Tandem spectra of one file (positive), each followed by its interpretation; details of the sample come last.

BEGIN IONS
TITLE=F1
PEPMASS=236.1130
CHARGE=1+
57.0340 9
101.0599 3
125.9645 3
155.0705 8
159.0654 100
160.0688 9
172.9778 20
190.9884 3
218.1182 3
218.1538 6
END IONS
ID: [M+NH4]+ of C9H14O6; best candidate, uncertain: triacetin, CC(=O)OCC(COC(C)=O)OC(C)=O. tR 3.1 min.
Annotated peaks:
57.0340 C3H5O+
155.0705 C8H11O3+ (loss of CH7NO3)
159.0654 C7H11O4+ (loss of C2H7NO2)
Possible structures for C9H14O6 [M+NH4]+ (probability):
0.53 triacetin, CC(=O)OCC(COC(C)=O)OC(C)=O
0.47 other

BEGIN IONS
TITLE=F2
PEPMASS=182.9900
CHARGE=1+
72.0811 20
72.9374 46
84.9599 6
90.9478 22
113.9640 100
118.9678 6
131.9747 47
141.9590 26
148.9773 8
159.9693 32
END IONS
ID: Reads as inorganic or metal-containing ion. tR 3.1 min.

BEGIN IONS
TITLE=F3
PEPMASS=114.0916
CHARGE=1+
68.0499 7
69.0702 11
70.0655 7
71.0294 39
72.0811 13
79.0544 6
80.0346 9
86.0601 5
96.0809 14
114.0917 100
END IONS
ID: Likely formula C6H11NO ([M+H]+, ion C6H12NO+). tR 3.1 min.
Annotated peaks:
68.0499 C4H6N+ (loss of C2H6O)
69.0702 C5H9+ (loss of CH3NO)
70.0655 C4H8N+ (loss of C2H4O)
72.0811 C4H10N+ (loss of C2H2O)
79.0544 C6H7+ (loss of H2O + NH3)
86.0601 C4H8NO+ (loss of C2H4)
96.0809 C6H10N+ (loss of H2O)
114.0917 C6H12NO+ (precursor)

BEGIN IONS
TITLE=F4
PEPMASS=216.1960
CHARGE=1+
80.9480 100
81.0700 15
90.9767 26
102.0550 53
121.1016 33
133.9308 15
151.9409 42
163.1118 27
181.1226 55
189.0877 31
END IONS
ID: Ion formula C12H26NO2+; adduct and structure open. Much of the strong signal is not assigned to this ion. tR 3.2 min.

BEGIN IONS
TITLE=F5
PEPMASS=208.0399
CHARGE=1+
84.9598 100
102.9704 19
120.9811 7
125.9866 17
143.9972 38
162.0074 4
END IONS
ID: Probably not a sample metabolite as such: calcium adduct ion, CaC7H10N3O2+. tR 3.3 min.

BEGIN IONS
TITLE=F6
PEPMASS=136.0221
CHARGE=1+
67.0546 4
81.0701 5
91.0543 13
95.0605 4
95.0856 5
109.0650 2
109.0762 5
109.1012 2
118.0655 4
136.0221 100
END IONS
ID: No formula scored well. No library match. tR 3.3 min.

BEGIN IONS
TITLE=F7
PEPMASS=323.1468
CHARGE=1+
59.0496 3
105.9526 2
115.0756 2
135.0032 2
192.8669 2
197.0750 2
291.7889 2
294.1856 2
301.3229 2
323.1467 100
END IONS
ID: Ion formula C15H24NaO6+; adduct and structure open. Another ion of the same compound would help confirm this. tR 3.3 min.

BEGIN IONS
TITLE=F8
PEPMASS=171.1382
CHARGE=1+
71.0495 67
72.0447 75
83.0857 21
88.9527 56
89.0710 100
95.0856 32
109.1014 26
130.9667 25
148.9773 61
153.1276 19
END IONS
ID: Ion formula C10H19O2+; adduct and structure open. tR 3.3 min.

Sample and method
Source: Mus musculus
Acquired on: Q Exactive
Material: blood plasma
Time: 10 weeks
Dataset: 2018 Mouse intermittent hypoxia (IH) - Blood plasma
